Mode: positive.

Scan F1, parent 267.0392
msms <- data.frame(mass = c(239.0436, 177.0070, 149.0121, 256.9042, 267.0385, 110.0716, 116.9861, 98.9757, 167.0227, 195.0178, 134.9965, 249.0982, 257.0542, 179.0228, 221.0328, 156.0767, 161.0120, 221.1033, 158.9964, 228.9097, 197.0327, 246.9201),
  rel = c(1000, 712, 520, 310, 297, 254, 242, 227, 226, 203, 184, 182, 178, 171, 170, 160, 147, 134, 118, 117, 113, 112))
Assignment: Likely metal adduct ion. A better scan would help confirm this. Estimated probability 0.71. RT = 0.3 min

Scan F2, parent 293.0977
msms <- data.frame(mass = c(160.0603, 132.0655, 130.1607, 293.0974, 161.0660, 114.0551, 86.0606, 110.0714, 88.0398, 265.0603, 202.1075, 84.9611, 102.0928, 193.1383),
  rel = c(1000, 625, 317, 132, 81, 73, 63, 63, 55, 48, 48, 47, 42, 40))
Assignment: [M+H]+ of C10H16N2O8, probably EDTA, O=C(O)CN(CCN(CC(=O)O)CC(=O)O)CC(=O)O. Likely class: Carboxylic acids and derivatives. Estimated probability 0.87. RT = 0.4 min.
Annotated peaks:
m/z 86.0606 C4H8NO+
m/z 88.0398 C3H6NO2+
m/z 114.0551 C5H8NO2+ (C5H9NO6 lost)
m/z 132.0655 C5H10NO3+ (C5H7NO5 lost)
m/z 160.0603 C6H10NO4+ (C4H7NO4 lost)
m/z 202.1075 C9H16NO4+ (CHNO4 lost)
m/z 293.0974 precursor
Chance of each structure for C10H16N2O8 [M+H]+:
EDTA, O=C(O)CN(CCN(CC(=O)O)CC(=O)O)CC(=O)O, p=87%
something else, p=13%

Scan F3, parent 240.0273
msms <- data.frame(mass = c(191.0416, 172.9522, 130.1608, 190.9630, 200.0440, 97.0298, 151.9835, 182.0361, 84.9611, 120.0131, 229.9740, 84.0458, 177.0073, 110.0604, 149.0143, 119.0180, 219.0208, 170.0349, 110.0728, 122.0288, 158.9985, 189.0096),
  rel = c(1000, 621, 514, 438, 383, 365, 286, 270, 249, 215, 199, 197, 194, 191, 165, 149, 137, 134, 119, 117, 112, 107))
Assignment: Probably not a sample metabolite as such: calcium adduct ion, CaC7H13O5Na+. Estimated probability 0.62. RT = 0.4 min

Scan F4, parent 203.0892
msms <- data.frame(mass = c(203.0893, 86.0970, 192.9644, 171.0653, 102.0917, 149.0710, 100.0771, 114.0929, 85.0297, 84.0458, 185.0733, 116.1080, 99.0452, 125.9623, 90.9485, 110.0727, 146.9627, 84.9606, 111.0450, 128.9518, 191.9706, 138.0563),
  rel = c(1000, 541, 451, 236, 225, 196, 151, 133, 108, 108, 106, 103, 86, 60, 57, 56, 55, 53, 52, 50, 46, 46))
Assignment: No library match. No formula scored well. RT = 0.5 min

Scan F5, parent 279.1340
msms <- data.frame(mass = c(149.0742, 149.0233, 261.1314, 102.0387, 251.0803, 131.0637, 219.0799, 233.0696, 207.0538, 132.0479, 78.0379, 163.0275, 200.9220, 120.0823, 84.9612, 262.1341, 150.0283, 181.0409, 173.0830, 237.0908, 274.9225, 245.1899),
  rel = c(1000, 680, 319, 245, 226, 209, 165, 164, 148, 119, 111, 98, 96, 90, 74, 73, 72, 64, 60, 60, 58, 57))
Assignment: Ion formula C14H19N2O4+; adduct and structure open. A better scan would help confirm this. Some main peaks are unassigned, so the spectrum may be mixed. RT = 0.5 min

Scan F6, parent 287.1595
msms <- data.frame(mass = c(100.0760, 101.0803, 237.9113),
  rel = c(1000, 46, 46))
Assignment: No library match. Ranked ion formulas (unconfirmed): C13H23N2O5+ (57% of fragment height). Top candidate: [M+H]+ of C13H22N2O5. Small ions: 100.0760 C5H10NO+. RT = 1.2 min

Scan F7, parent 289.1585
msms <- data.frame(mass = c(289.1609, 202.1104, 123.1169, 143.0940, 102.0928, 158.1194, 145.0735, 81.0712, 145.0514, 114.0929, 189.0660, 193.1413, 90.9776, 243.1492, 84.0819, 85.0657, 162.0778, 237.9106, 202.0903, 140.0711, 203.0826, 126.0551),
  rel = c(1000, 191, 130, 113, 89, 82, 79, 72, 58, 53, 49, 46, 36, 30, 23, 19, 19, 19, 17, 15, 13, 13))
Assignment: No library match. No formula scored well. Small ions: 140.0711 C7H10NO2+, 123.1169 C9H15+, 85.0657 C5H9O+. RT = 2.2 min

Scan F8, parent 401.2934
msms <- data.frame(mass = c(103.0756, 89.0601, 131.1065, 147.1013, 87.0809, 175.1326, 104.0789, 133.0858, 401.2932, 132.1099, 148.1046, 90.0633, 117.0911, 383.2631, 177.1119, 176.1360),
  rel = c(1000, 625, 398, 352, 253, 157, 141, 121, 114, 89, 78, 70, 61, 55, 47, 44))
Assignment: Ion C18H42NO8+, likely [M+NH4]+ of C18H38O8; structure open. Likely class: Organooxygen compounds. What was isolated is the M+1 isotope of that ion. Estimated probability 0.93. RT = 3.4 min

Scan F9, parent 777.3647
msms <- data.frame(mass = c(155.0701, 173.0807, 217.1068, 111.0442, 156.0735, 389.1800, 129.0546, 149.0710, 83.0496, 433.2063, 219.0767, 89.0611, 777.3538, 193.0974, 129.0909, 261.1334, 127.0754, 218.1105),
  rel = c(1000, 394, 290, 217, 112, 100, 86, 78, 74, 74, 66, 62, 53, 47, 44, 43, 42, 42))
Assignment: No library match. No formula scored well. Small ions: 111.0442 C6H7O2+, 83.0496 C5H7O+. RT = 5.6 min

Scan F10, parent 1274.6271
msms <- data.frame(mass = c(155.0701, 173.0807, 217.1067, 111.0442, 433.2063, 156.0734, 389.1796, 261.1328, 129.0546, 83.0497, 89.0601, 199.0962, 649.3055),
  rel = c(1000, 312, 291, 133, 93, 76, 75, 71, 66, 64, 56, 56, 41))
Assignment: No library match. No formula scored well. Small ions: 89.0601 C4H9O2+, 83.0497 C5H7O+. RT = 5.9 min

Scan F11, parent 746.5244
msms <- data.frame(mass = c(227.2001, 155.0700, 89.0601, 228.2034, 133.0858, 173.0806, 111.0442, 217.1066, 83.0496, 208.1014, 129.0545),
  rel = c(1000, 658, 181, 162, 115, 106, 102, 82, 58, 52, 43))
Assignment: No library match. No formula scored well. Small ions: 89.0601 C4H9O2+, 83.0496 C5H7O+. Possible markers: 89.0601 (polyethylene glycol unit). RT = 6.5 min

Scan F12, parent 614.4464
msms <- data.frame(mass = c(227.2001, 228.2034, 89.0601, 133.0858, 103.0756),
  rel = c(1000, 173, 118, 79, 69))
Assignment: Tentatively CCCCCCCCCCCC(=O)OCCOCCOCCOCCOCCOCCOCCOCCOCCO or a related isomer (C30H60O11, [M+NH4]+). Likely class: Fatty Acyls. Estimated probability 0.61. RT = 6.5 min.
Annotated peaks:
m/z 89.0601 C4H9O2+
m/z 103.0756 C5H11O2+
m/z 227.2001 C14H27O2+
Chance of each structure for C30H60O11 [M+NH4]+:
CCCCCCCCCCCC(=O)OCCOCCOCCOCCOCCOCCOCCOCCOCCO, p=61%
something else, p=39%

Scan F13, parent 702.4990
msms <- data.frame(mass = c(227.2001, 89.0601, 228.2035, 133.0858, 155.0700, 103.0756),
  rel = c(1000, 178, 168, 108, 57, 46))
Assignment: [M+NH4]+ of C34H68O13; probably CCCCCCCCCCCC(=O)OCCOCCOCCOCCOCCOCCOCCOCCOCCOCCOCCO or a near isomer. Likely class: Fatty Acyls. Estimated probability 0.75. RT = 6.5 min.
Annotated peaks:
m/z 89.0601 C4H9O2+
m/z 103.0756 C5H11O2+
m/z 227.2001 C14H27O2+
Chance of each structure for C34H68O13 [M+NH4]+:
CCCCCCCCCCCC(=O)OCCOCCOCCOCCOCCOCCOCCOCCOCCOCCOCCO, p=75%
something else, p=25%

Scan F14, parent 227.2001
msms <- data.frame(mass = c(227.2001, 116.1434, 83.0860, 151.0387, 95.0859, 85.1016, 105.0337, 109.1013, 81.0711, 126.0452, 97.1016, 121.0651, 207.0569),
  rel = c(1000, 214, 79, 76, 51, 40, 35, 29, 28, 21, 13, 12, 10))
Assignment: Tentative composition C14H27O2+. RT = 6.7 min

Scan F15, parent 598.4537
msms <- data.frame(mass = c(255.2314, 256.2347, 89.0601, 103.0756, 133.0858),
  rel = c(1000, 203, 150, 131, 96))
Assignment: Tentatively CCCCCCCCCCCCCC(=O)OCCOCCOCCOCCOCCOCCOCCOCCO or a related isomer (C30H60O10, [M+NH4]+). Likely class: Fatty Acyls. Estimated probability 0.65. RT = 7.3 min.
Annotated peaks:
m/z 89.0601 C4H9O2+
m/z 103.0756 C5H11O2+
m/z 255.2314 C16H31O2+
Chance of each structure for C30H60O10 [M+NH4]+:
CCCCCCCCCCCCCC(=O)OCCOCCOCCOCCOCCOCCOCCOCCO, p=65%
something else, p=35%

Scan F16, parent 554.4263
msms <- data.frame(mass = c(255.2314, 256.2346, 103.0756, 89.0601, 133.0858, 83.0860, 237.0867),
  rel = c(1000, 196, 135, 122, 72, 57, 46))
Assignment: [M+NH4]+ of C28H56O9; probably CCCCCCCCCCCCCC(=O)OCCOCCOCCOCCOCCOCCOCCO or a near isomer. Likely class: Fatty Acyls. Estimated probability 0.72. RT = 7.4 min.
Annotated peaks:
m/z 83.0860 C6H11+
m/z 89.0601 C4H9O2+
m/z 103.0756 C5H11O2+
m/z 255.2314 C16H31O2+
Chance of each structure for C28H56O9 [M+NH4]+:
CCCCCCCCCCCCCC(=O)OCCOCCOCCOCCOCCOCCOCCO, p=72%
something else, p=28%

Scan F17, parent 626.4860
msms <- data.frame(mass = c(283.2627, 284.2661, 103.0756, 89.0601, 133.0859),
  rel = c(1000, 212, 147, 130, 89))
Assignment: [M+NH4]+ of C32H64O10; probably CCCCCCCCCCCCCCCC(=O)OCCOCCOCCOCCOCCOCCOCCOCCO or a near isomer. Likely class: Fatty Acyls. Estimated probability 0.78. RT = 8.1 min.
Annotated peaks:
m/z 89.0601 C4H9O2+
m/z 103.0756 C5H11O2+
m/z 283.2627 C18H35O2+
Chance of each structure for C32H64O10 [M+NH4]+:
CCCCCCCCCCCCCCCC(=O)OCCOCCOCCOCCOCCOCCOCCOCCO, p=78%
something else, p=22%

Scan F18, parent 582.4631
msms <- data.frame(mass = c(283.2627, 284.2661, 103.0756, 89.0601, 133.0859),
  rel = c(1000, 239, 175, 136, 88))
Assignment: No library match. Ranked ion formulas (unconfirmed): C36H60N3O3+ (65% of fragment height). Small ions: 103.0756 C5H11O2+, 89.0601 C4H9O2+. RT = 8.2 min

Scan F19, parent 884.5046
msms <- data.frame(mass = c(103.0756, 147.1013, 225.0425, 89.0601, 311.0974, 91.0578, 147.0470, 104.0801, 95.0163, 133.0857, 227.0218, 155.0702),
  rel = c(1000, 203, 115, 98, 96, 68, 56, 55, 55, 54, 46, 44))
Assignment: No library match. No formula scored well. Small ions: 103.0756 C5H11O2+, 89.0601 C4H9O2+. RT = 8.2 min

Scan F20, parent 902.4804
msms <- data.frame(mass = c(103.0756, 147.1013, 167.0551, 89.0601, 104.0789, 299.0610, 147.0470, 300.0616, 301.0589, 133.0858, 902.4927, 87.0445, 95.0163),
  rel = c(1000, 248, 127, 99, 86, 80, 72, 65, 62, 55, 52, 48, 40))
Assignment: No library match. No formula scored well. Small ions: 103.0756 C5H11O2+, 89.0601 C4H9O2+. RT = 9.2 min

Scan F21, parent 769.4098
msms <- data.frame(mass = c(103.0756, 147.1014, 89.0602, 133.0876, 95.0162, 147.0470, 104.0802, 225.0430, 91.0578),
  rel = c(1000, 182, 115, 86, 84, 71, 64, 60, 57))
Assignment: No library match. No formula scored well. Small ions: 103.0756 C5H11O2+, 89.0602 C4H9O2+. RT = 10.3 min

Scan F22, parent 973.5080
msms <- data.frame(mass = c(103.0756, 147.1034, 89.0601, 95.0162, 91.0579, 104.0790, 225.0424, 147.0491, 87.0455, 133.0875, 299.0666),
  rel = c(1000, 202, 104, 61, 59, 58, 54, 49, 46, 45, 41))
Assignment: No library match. No formula scored well. Small ions: 103.0756 C5H11O2+, 89.0601 C4H9O2+. RT = 10.6 min

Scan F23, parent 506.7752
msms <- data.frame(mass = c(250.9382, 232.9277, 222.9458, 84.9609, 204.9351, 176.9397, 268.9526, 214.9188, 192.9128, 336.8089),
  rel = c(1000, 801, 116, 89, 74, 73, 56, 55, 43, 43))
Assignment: Likely inorganic or metal-containing ion. Estimated probability 0.80. RT = 11.1 min

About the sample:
Organism: Homo sapiens
Instrument: Q Exactive
Preparation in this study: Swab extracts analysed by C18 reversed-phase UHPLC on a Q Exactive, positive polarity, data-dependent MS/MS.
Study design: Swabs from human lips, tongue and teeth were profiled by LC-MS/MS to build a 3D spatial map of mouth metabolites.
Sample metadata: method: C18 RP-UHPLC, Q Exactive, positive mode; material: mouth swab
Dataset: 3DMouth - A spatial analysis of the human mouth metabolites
Tags: Human, Swab, Mouth, Teeth
